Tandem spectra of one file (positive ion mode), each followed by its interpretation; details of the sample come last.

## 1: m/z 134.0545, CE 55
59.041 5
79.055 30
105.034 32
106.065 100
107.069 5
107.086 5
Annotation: No formula scored well. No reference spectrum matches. The spectrum may be mixed. RT 4.4 min.

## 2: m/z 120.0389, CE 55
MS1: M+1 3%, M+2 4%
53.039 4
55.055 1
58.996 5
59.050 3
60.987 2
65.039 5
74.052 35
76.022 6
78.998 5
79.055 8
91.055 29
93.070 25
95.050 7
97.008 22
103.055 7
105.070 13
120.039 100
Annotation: No formula scored well. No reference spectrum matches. RT 4.3 min.

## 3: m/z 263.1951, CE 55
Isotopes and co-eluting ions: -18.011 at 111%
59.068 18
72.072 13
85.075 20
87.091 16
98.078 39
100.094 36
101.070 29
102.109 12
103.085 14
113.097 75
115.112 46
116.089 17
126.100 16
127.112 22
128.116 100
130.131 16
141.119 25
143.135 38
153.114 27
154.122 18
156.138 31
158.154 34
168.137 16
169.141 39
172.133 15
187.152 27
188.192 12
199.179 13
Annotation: Mass differences fit CH2O2 + H2O to 199.179, C3H9NO2 to 172.133. No formula scored well. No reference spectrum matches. RT 4.3 min.

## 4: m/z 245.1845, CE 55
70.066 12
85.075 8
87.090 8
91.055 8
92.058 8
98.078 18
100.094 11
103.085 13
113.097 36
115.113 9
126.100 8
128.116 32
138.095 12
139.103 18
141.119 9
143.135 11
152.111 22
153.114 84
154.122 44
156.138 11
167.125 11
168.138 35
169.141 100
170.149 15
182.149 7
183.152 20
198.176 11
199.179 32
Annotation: Mass differences fit CH2O2 to 199.179, C3H9NO2 to 154.122. No formula scored well. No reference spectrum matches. RT 4.3 min.

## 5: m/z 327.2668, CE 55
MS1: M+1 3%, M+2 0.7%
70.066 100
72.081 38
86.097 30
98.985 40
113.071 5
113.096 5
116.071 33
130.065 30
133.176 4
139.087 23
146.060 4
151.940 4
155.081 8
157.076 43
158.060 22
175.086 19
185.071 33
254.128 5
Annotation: Fragments with one fitting formula: 116.071 C5H10NO2+, 86.097 C5H12N+, 72.081 C4H10N+. Often a marker: 86.097 (leucine or isoleucine immonium); isomers are possible. No formula scored well. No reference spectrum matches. RT 4.2 min.

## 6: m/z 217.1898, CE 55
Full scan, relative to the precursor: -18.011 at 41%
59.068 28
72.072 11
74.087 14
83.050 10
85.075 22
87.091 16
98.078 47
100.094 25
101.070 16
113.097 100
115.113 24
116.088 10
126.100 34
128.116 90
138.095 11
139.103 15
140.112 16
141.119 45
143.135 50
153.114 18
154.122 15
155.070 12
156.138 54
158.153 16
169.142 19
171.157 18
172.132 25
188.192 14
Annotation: Mass differences fit C2H7N to 172.132. No formula scored well. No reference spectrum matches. RT 4.3 min.

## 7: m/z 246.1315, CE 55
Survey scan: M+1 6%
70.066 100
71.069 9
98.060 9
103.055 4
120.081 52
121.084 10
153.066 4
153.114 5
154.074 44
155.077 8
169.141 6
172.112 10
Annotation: [M+H]+ of C14H16N2O2; a weak lead is cyclo(L-Phe-D-Pro), O=C1NC(Cc2ccccc2)C(=O)N2CCCC12 or something close to it. What was isolated is the M+1 isotope of that ion. Estimated probability 0.52. RT 4.3 min.

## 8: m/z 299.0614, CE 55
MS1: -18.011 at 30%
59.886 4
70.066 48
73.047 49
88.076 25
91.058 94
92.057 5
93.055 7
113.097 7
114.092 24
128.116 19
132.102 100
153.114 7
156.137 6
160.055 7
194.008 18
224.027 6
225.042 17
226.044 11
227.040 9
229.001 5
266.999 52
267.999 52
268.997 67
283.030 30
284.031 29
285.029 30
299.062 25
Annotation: Fragments with one fitting formula: 93.055 C3H9O3+, 88.076 C4H10NO+. No formula scored well. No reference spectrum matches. RT 4.3 min.

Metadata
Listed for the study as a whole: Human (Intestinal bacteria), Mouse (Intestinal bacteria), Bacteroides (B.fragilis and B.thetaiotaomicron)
Acquired on: Thermo Q-Exactive HF
Preparation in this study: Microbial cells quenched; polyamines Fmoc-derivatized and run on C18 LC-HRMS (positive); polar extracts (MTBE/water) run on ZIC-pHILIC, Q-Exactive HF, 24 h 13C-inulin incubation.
Run details: material: culture medium supernatant; time: 24 h; treatment: 13C-labelled inulin tracer; method: Fmoc-derivatization-LC-HRMS
Study: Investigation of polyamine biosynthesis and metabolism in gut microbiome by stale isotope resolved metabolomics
